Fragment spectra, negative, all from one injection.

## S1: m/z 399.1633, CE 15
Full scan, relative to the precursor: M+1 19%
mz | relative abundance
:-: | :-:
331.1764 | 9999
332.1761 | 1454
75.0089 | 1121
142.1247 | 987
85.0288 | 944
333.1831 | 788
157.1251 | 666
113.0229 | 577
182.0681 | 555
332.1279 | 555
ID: [M-H+HCOONa]- of C16H28O7; a weak lead is CC1CCC(C(C)C)C(OC2OC(C(=O)O)C(O)C(O)C2O)C1 or something close to it. Another ion of the same compound would help confirm this. Eluted at 415 s.
Peaks: 113.0229: C3H6NaO3-; 85.0288: C4H5O2-; 75.0089: C2H3O3-

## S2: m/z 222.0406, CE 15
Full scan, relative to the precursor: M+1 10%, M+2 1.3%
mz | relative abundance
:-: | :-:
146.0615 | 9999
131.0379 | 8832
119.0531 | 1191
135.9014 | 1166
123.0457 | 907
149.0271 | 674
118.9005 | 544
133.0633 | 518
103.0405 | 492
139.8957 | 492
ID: Formula candidates: C10H8NO5- (55% of fragment height). The first would be C10H9NO5 as [M-H]-. Eluted at 155 s.

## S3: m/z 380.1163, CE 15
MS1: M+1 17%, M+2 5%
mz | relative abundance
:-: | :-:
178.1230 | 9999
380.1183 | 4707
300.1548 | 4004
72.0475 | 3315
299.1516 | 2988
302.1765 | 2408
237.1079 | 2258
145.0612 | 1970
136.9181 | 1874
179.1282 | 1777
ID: No annotation. Eluted at 417 s.

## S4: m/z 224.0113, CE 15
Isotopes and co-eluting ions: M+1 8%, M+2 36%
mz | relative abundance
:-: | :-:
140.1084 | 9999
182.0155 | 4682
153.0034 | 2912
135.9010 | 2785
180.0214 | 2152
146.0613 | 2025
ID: The ion is C10H7ClNO3-. A better scan would help confirm this. Much of the strong signal is not assigned to this ion. Eluted at 268 s.

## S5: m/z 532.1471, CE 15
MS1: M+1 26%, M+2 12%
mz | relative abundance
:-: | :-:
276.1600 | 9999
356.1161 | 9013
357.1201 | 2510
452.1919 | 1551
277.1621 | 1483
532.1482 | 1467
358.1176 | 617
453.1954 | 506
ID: Ion formula probably C22H30NO12S-. Eluted at 255 s.
Peaks: 532.1482: C22H30NO12S- (precursor); 452.1919: C22H30NO9-; 356.1161: C16H22NO6S-; 276.1600: C16H22NO3-

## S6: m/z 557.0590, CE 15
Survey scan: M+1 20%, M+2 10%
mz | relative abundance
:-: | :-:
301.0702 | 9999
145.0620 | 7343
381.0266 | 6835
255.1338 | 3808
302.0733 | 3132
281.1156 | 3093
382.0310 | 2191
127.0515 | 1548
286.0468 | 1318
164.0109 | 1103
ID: Losses from the precursor: C6H8O6 to 381.0266. Eluted at 183 s.

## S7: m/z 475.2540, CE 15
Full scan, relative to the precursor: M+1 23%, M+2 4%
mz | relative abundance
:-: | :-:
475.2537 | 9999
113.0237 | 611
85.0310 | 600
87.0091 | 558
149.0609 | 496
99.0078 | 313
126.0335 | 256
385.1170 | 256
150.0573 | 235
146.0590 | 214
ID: No confident match or formula. Eluted at 159 s.

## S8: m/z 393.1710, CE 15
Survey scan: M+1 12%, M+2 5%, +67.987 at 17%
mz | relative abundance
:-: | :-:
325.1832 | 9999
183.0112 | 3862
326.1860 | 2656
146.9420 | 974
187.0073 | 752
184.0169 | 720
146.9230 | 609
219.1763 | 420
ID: [M-H+HCOONa]- of C18H30O3S; a weak lead is 4-dodecan-6-ylbenzenesulfonic acid, CCCCCCC(CCCCC)c1ccc(S(=O)(=O)O)cc1 or something close to it. Likely class: Benzene and substituted derivatives. Another ion of the same compound would help confirm this. Eluted at 475 s.
Peaks: 219.1763: C15H23O-; 187.0073: C7H7O4S-

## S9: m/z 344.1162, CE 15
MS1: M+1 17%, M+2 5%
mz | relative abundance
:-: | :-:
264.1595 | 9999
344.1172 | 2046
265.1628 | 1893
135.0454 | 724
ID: Losses from the precursor: SO3 to 264.1595. Formula candidates: C15H22NO6S- (78% of fragment height). Eluted at 363 s.

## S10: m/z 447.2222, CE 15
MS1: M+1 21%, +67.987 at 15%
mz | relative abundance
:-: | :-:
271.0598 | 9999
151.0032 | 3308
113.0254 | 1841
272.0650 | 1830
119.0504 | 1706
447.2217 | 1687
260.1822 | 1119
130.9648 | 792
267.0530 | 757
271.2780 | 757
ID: Unassigned. Eluted at 236 s.

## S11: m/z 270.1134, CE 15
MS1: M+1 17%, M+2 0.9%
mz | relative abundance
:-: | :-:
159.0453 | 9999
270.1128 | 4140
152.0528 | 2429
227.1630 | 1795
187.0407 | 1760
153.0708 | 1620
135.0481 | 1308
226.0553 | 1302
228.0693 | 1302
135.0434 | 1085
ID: Ion formula probably C16H16NO3-. Eluted at 405 s.
Peaks: 270.1128: C16H16NO3- (precursor); 187.0407: C11H7O3-; 159.0453: C10H7O2-; 153.0708: C12H9-

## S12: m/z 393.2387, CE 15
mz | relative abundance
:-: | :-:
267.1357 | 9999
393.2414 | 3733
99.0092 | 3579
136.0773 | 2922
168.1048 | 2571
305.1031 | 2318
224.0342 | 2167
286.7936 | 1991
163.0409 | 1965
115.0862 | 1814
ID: Unknown. The spectrum may be mixed. Eluted at 315 s.

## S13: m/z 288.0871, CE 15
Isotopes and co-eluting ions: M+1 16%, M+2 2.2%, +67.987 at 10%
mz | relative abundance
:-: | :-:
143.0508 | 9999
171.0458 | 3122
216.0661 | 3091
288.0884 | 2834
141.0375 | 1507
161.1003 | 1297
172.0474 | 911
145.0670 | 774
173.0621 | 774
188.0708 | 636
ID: Ion C15H14NO5-, likely [M-H]- of C15H15NO5; structure open. Eluted at 389 s.
Possible structures for C15H15NO5 [M-H]- (probability): O=C(O)CCNC(=O)C=CC=Cc1ccc2c(c1)OCO2 (in silico), p=19%; CC(NC(=O)C=CC=Cc1ccc2c(c1)OCO2)C(=O)O, p=6%; none of these, p=75%
Peaks: 288.0884: C15H14NO5- (precursor); 216.0661: C12H10NO3-; 188.0708: C11H10NO2-; 173.0621: C11H9O2-; 171.0458: C11H7O2-; 145.0670: C10H9O-; 143.0508: C10H7O-

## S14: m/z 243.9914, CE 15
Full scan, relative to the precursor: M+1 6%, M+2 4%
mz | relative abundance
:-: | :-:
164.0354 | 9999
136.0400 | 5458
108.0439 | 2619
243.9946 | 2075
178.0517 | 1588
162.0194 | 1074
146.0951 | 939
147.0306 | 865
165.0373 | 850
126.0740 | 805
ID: Ion C8H6NO6S-, likely [M-H]- of C8H7NO6S; structure open. Eluted at 85 s.
Peaks: 243.9946: C8H6NO6S- (precursor); 164.0354: C8H6NO3-; 136.0400: C7H6NO2-

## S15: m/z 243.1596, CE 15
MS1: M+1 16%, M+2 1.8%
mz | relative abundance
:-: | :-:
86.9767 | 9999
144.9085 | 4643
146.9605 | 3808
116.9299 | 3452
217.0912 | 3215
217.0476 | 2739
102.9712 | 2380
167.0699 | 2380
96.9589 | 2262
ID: The ion is C13H23O4-. A better scan would help confirm this. Much of the strong signal is not assigned to this ion. Eluted at 450 s.

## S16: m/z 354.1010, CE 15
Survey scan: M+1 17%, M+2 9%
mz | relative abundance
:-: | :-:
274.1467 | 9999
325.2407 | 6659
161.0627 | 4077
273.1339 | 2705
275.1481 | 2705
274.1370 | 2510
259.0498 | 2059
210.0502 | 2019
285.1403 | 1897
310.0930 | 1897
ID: Losses from the precursor: SO3 to 274.1467, HPO3 to 274.1370. Eluted at 410 s.

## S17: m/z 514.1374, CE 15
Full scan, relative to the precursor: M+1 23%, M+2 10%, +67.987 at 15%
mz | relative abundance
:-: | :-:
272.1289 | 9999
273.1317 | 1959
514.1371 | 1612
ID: Formula candidates: C22H28NO11S- (70% of fragment height). Eluted at 235 s.

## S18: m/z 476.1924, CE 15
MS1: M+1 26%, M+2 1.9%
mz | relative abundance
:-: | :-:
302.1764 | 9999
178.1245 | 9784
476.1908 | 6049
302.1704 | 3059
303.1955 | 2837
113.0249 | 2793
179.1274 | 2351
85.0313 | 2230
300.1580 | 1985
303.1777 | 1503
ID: Losses from the precursor: C6H8O6 to 300.1580. Eluted at 401 s.

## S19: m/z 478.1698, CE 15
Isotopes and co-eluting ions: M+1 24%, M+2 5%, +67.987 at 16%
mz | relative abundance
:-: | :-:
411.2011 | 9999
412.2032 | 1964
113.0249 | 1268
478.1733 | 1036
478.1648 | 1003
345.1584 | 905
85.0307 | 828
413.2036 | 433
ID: No confident match or formula. Eluted at 367 s.

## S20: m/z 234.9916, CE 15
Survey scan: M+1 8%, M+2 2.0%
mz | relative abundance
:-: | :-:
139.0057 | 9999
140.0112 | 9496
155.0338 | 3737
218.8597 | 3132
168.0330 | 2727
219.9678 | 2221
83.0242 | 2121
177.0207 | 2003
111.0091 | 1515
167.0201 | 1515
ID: Ion C7H7O7S-, likely [M-H]- of C7H8O7S; structure open. Eluted at 102 s.

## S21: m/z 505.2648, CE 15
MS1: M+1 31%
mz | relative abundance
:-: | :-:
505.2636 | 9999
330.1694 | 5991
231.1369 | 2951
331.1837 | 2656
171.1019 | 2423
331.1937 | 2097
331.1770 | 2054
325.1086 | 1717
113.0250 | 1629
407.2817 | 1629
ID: No confident match or formula. Eluted at 409 s.

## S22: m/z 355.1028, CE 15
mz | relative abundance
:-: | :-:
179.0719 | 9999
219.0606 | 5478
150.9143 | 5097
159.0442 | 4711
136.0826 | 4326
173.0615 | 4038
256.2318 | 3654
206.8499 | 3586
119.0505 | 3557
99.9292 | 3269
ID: Ion formula probably C16H19O9-. Much of the strong signal is not assigned to this ion. Eluted at 304 s.

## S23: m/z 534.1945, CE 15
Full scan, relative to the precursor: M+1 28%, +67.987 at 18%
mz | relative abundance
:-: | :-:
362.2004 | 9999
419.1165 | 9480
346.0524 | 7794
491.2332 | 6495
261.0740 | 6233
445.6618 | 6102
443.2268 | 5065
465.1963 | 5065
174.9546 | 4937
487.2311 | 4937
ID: Ion formula probably C24H33NNaO11-. Another ion of the same compound would help confirm this. Eluted at 373 s.
Peaks: 362.2004: C20H28NO5-; 261.0740: C12H14NaO5-

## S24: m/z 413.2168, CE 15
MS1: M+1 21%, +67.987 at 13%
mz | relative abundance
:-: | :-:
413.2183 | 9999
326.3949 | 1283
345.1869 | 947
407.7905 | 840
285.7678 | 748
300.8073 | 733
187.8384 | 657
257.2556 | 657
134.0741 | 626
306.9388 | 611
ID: Ion formula probably C21H33O8-. Another ion of the same compound would help confirm this. Eluted at 451 s.

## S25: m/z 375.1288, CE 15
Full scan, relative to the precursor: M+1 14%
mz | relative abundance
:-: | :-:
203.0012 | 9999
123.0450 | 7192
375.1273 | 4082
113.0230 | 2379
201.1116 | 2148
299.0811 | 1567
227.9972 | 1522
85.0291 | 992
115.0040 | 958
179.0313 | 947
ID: Ion formula probably C16H23O10-. A better scan would help confirm this. Eluted at 126 s.

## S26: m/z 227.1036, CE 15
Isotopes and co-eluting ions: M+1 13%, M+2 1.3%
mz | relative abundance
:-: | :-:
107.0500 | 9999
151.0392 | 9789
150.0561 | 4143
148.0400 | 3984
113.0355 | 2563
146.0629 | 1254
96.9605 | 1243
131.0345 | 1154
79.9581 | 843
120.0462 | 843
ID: Ion formula probably C10H15N2O4-. The call may need more than this one scan. Eluted at 122 s.
Possible structures for C10H16N2O4 [M-H]- (probability): Pyroglutamylvaline, CC(C)C(NC(=O)C1CCC(=O)N1)C(=O)O, p=51%; 2-[(5-oxopyrrolidine-2-carbonyl)amino]pentanoic acid, CCCC(NC(=O)C1CCC(=O)N1)C(=O)O, p=3%; none of these, p=46%
Peaks: 151.0392: C8H7O3-; 150.0561: C8H8NO2-; 148.0400: C8H6NO2-; 131.0345: C5H7O4-; 120.0462: C7H6NO-; 113.0355: C4H5N2O2-; 107.0500: C7H7O-

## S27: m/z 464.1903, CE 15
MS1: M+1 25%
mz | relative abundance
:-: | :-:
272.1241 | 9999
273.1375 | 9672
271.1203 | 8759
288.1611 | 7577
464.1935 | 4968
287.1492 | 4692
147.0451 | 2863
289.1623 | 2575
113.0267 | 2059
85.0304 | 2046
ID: Losses from the precursor: C6H8O6 to 288.1611. Eluted at 376 s.

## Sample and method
Instrument: Waters SYNAPT G2-S
